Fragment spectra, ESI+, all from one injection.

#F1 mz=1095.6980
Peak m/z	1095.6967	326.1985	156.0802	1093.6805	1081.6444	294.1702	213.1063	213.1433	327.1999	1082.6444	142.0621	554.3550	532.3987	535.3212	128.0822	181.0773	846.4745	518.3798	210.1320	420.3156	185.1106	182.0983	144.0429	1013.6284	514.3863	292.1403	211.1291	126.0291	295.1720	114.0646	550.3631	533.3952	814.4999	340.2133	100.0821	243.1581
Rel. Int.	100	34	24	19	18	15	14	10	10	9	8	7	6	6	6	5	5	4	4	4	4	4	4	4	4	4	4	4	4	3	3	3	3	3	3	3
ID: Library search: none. No confident formula. Low-mass fragments fit 156.0802 C11H10N+, 128.0822 C5H10N3O+. RT = 277 s

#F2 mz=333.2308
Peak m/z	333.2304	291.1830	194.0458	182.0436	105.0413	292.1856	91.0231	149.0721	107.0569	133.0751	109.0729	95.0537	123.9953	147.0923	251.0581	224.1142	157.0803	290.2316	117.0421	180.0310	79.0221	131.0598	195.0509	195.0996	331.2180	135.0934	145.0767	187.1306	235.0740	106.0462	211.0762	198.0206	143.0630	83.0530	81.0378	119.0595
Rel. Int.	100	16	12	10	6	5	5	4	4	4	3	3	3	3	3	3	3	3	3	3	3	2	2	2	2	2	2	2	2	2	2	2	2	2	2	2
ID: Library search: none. No confident formula. Losses from the precursor: C3H6 to 291.1830. Low-mass fragments fit 131.0598 C8H7N2+. RT = 264 s

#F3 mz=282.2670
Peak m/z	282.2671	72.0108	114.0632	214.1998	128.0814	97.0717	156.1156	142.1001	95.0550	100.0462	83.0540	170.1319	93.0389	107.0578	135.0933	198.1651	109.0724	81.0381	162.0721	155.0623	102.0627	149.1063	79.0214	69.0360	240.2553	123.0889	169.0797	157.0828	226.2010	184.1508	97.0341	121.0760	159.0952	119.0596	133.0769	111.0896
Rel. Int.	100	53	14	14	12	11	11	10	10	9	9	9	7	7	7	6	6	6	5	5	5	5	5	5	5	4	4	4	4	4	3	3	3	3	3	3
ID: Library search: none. No confident formula. RT = 274 s

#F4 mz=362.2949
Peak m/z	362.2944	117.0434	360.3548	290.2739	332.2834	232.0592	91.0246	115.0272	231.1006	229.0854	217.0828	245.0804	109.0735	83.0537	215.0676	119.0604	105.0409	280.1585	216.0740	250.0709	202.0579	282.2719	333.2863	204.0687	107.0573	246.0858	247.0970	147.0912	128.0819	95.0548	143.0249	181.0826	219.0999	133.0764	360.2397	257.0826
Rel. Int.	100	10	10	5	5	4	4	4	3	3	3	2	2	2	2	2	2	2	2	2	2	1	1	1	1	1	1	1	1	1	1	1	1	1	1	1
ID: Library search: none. No confident formula. Losses from the precursor: CH2O to 332.2834. Low-mass fragments fit 147.0912 C9H11N2+, 133.0764 C8H9N2+, 128.0819 C5H10N3O+, 119.0604 C7H7N2+. RT = 278 s

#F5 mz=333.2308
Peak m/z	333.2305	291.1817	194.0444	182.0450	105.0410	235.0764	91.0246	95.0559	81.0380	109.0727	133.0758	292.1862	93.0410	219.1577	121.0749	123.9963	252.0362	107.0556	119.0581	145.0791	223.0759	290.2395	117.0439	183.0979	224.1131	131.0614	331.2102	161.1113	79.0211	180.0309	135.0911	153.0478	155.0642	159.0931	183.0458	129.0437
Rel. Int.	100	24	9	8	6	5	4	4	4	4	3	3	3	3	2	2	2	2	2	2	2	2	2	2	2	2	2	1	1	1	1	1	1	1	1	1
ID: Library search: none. No confident formula. Low-mass fragments fit 135.0911 C8H11N2+, 133.0758 C8H9N2+. RT = 265 s

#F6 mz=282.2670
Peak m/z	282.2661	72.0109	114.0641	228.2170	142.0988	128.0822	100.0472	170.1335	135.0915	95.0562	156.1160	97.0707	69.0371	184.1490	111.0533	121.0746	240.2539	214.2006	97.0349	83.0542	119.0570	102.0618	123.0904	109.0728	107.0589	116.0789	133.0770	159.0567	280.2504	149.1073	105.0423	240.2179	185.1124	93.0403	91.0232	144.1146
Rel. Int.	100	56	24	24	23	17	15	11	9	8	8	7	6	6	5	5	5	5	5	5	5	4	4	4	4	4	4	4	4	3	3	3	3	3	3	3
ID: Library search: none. No confident formula. RT = 278 s

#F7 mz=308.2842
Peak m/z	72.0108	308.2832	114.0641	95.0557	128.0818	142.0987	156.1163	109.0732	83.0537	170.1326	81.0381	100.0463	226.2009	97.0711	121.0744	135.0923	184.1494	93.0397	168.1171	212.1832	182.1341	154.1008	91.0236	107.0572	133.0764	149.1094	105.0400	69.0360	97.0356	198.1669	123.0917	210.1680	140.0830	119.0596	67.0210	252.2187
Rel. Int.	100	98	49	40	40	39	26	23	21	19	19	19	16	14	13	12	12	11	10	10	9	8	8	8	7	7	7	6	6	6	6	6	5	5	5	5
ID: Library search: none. No confident formula. RT = 274 s

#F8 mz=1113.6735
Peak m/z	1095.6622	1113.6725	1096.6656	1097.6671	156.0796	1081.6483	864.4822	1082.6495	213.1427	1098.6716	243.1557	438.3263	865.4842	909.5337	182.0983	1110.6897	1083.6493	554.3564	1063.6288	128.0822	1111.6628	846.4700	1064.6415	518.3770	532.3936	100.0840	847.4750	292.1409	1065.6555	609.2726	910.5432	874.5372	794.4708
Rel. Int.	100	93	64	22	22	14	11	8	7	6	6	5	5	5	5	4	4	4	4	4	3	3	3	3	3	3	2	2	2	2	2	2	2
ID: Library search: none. No confident formula. Losses from the precursor: H2O to 1095.6622, CH4O to 1081.6483. RT = 277 s

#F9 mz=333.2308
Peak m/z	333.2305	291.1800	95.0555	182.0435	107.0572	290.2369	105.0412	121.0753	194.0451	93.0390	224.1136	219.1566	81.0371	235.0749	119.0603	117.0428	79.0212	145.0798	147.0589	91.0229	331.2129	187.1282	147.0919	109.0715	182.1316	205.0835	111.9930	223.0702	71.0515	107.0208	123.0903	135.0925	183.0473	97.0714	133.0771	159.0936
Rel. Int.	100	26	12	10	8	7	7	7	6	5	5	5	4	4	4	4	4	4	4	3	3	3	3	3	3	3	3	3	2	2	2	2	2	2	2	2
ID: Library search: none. No confident formula. Low-mass fragments fit 147.0919 C9H11N2+, 119.0603 C7H7N2+. RT = 266 s

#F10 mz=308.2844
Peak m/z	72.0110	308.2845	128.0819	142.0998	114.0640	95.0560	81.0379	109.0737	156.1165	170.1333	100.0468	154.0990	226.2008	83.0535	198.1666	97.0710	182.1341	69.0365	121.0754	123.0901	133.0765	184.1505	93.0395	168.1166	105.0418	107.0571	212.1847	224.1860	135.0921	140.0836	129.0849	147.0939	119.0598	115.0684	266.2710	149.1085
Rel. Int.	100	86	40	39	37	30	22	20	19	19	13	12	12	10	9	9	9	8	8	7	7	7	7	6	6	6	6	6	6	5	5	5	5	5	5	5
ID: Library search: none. No confident formula. RT = 276 s

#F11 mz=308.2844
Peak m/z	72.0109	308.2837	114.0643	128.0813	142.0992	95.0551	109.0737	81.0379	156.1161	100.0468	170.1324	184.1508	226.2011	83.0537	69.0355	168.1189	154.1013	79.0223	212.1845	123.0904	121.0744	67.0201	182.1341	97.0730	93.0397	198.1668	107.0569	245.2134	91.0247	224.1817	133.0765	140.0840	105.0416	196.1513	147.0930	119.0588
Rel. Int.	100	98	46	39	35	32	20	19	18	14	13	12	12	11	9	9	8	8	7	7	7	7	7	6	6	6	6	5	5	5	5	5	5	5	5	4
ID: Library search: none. No confident formula. RT = 279 s

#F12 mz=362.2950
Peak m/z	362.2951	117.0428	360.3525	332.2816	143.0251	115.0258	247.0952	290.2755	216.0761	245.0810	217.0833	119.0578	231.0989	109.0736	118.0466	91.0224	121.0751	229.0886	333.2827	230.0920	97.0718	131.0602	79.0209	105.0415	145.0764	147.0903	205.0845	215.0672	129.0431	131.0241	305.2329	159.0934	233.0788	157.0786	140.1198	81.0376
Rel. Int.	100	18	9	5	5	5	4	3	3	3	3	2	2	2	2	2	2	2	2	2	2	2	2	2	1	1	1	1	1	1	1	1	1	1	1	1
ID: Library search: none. No confident formula. Low-mass fragments fit 145.0764 C9H9N2+, 131.0602 C8H7N2+. RT = 279 s

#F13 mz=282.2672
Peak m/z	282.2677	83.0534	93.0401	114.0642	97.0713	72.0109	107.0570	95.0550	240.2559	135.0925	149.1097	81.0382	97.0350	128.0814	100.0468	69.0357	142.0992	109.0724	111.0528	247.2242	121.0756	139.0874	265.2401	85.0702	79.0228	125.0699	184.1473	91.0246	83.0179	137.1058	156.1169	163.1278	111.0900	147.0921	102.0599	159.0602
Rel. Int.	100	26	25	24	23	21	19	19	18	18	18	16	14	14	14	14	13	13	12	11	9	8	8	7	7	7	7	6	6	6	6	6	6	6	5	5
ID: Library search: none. No confident formula. Losses from the precursor: NH3 to 265.2401, C2H2O to 240.2559. RT = 271 s

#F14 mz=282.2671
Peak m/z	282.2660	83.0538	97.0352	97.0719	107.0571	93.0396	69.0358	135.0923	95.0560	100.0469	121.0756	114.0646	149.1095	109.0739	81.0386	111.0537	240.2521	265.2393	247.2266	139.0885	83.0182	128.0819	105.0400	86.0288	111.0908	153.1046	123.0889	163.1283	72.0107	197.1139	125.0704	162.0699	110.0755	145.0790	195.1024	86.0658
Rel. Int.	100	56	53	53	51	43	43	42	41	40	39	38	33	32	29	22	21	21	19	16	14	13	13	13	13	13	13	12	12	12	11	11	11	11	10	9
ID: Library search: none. No confident formula. Losses from the precursor: NH3 to 265.2393. RT = 269 s

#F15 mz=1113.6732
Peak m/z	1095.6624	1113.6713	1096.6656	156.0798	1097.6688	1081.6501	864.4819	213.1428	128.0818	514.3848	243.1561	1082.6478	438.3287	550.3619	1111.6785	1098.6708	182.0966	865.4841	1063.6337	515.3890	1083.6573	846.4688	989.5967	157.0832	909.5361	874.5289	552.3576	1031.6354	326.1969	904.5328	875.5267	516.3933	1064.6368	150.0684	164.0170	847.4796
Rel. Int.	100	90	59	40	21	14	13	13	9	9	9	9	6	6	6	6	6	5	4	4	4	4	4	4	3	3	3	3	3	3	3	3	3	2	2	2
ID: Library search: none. No confident formula. Losses from the precursor: H2O to 1095.6624. Low-mass fragments fit 128.0818 C5H10N3O+. RT = 272 s

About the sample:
Organism or sample type: Moorena bouillonii
Acquired on: impact HD
Extract: dichloromethane-methanol (2:1)
Latitude and longitude as deposited: 13.44 N, 144.64 E
Material: cyanobacterial biomass
Shrimp association: nonshrimp
Setting: Guam
Data set: Moorena bouillonii extracts
Keywords: Cyanobacterium, Moorena bouillonii
MassIVE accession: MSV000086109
